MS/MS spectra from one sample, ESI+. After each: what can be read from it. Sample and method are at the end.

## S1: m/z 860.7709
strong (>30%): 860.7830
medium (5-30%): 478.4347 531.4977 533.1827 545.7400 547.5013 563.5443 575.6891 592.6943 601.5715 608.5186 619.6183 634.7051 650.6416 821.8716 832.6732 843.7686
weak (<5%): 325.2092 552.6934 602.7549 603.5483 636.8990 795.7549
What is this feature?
Tentative composition C54H102NO6+. Elutes at 69.5 min.

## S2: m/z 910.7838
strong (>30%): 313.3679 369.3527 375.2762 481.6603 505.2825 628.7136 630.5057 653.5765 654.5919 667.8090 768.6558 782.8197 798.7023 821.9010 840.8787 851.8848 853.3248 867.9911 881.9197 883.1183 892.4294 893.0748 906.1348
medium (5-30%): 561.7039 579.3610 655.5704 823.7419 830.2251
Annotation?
Tentative composition C58H104NO6+. Elutes at 69.5 min.

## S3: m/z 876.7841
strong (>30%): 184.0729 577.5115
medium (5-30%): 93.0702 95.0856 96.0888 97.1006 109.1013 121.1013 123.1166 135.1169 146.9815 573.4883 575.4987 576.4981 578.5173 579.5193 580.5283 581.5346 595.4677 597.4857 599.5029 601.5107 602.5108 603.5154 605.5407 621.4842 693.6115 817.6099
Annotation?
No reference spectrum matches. No confident formula. Fragments with one fitting formula: 135.1169 C10H15+, 123.1166 C9H15+, 121.1013 C9H13+, 109.1013 C8H13+, 97.1006 C7H13+, 95.0856 C7H11+, 93.0702 C7H9+. Elutes at 69.5 min.

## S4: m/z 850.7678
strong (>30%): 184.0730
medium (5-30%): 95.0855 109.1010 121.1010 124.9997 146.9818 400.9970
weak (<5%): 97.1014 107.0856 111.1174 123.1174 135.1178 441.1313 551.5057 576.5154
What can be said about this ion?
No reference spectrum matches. No confident formula. Fragments with one fitting formula: 121.1010 C9H13+, 109.1010 C8H13+, 95.0855 C7H11+. Elutes at 69.5 min.

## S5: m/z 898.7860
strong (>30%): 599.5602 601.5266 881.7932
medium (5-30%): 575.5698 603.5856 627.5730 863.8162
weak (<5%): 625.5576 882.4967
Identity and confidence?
Composition C57H104NO6+; not identified further. Class: Glycerolipids. Elutes at 69.5 min.
Peaks: 627.5730: C42H75O3+; 603.5856: C44H75+; 599.5602: C37H75O5+

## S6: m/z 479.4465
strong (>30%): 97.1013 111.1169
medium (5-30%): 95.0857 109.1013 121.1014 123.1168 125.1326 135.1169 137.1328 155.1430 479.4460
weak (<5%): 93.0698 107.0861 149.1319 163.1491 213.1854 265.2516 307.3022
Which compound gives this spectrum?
Tentative composition C31H59O3+. Elutes at 69.5 min.
Peaks: 479.4460: C31H59O3+ (precursor); 155.1430: C10H19O+; 137.1328: C10H17+; 135.1169: C10H15+; 125.1326: C9H17+; 123.1168: C9H15+; 121.1014: C9H13+; 111.1169: C8H15+; 109.1013: C8H13+; 97.1013: C7H13+; 95.0857: C7H11+

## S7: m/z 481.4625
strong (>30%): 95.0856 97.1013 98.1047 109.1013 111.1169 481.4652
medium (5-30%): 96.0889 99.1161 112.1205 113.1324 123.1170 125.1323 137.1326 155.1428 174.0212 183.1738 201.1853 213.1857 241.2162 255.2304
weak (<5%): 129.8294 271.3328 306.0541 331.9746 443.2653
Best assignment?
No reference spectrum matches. Ranked ion formulas (unconfirmed): C31H61O3+ 0.79. If right, neutral C31H60O3, [M+H]+. Under C31H61O3+: fragment formulas: 255.2304 C16H31O2+, 241.2162 C15H29O2+, 213.1857 C13H25O2+, 201.1853 C12H25O2+, 183.1738 C12H23O+, 155.1428 C10H19O+, 137.1326 C10H17+, 125.1323 C9H17+, 123.1170 C9H15+, 113.1324 C8H17+, 111.1169 C8H15+, 109.1013 C8H13+, 99.1161 C7H15+, 97.1013 C7H13+, 95.0856 C7H11+. Elutes at 69.5 min.

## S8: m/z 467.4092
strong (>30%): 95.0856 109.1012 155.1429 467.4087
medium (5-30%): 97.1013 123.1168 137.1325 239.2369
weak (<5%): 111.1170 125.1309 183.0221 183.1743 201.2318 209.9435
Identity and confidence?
Tentative composition C29H55O4+. Elutes at 69.6 min.
Peaks: 467.4087: C29H55O4+ (precursor); 239.2369: C16H31O+; 155.1429: C10H19O+; 137.1325: C10H17+; 123.1168: C9H15+; 111.1170: C8H15+; 109.1012: C8H13+; 97.1013: C7H13+; 95.0856: C7H11+

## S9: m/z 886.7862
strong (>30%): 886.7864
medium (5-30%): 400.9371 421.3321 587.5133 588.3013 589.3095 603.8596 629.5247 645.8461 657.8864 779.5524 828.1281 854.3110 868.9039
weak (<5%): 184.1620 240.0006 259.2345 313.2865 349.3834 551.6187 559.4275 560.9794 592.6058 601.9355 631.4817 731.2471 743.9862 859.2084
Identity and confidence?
Tentative composition C56H104NO6+. Elutes at 69.6 min.

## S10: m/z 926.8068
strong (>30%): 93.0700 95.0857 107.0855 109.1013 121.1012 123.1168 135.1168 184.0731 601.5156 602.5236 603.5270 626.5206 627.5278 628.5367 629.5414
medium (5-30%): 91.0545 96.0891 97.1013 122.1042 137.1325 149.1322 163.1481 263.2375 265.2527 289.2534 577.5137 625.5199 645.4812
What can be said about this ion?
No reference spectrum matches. No confident formula. Fragments with one fitting formula: 163.1481 C12H19+, 149.1322 C11H17+, 137.1325 C10H17+, 135.1168 C10H15+, 123.1168 C9H15+, 121.1012 C9H13+, 109.1013 C8H13+, 107.0855 C8H11+, 97.1013 C7H13+, 95.0857 C7H11+, 93.0700 C7H9+, 91.0545 C7H7+. Possible markers: 91.0545 (benzyl or tropylium). Elutes at 69.6 min.

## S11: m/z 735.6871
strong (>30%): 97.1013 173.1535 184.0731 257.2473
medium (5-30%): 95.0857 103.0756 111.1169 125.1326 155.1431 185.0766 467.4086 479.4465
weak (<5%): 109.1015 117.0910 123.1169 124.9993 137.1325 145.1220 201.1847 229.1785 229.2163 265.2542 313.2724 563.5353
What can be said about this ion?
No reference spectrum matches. No confident formula. Fragments with one fitting formula: 125.1326 C9H17+, 111.1169 C8H15+, 103.0756 C5H11O2+, 97.1013 C7H13+, 95.0857 C7H11+. Elutes at 69.6 min.

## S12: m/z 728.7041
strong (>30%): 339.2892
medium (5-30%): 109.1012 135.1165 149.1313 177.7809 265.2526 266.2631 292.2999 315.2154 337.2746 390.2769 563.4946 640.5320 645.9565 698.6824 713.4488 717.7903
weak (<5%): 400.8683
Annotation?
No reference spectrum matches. Ranked ion formulas (unconfirmed): C47H90N3O2+ 0.38. Fragments with one fitting formula: 135.1165 C10H15+, 109.1012 C8H13+. Elutes at 69.6 min.

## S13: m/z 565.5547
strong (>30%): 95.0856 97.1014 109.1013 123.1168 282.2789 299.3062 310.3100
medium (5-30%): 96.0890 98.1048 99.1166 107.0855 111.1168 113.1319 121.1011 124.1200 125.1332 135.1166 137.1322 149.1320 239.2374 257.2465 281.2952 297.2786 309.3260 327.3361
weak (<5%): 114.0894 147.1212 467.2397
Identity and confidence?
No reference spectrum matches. No confident formula. Fragments with one fitting formula: 149.1320 C11H17+, 137.1322 C10H17+, 135.1166 C10H15+, 125.1332 C9H17+, 123.1168 C9H15+, 121.1011 C9H13+, 113.1319 C8H17+, 111.1168 C8H15+, 109.1013 C8H13+, 107.0855 C8H11+, 99.1166 C7H15+, 97.1014 C7H13+, 95.0856 C7H11+. Elutes at 69.7 min.

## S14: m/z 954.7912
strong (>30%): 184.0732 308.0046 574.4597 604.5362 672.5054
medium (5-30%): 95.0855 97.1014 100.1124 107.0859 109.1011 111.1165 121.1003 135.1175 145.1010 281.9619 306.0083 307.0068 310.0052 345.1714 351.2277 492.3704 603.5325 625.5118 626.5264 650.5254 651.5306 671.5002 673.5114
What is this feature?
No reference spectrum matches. No confident formula. Fragments with one fitting formula: 145.1010 C11H13+, 135.1175 C10H15+, 121.1003 C9H13+, 111.1165 C8H15+, 109.1011 C8H13+, 107.0859 C8H11+, 100.1124 C6H14N+, 97.1014 C7H13+, 95.0855 C7H11+. Elutes at 69.8 min.

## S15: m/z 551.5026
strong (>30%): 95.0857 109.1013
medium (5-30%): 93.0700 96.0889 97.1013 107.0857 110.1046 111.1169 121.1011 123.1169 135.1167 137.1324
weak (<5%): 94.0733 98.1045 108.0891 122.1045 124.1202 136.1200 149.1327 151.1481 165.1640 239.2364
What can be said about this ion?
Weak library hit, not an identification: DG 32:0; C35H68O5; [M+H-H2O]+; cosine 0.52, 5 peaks. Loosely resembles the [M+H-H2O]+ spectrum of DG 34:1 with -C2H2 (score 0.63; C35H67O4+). Ranked ion formulas (unconfirmed): C35H67O4+ 0.57. Under C35H67O4+: peaks explained: 137.1324 C10H17+, 135.1167 C10H15+, 123.1169 C9H15+, 121.1011 C9H13+, 111.1169 C8H15+, 109.1013 C8H13+, 107.0857 C8H11+, 97.1013 C7H13+, 95.0857 C7H11+, 93.0700 C7H9+. Elutes at 69.8 min.

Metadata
Sample origin: Homo sapiens
Acquired on: LTQ Orbitrap Velos
Study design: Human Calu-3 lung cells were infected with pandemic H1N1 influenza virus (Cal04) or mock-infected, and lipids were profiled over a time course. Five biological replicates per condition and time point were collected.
Run details: extract: MPLEx chloroform/methanol, organic phase (lipids); strain: Calu-3; treatment: pandemic H1N1 influenza virus (Cal04); material: cultured lung cells, lipid extract; method: lipidomics LC-MS/MS, positive mode, C18 column, LTQ Orbitrap Velos; time: 12 h
Project: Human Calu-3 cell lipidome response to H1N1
Tags: omics, lipidomics, H7N9
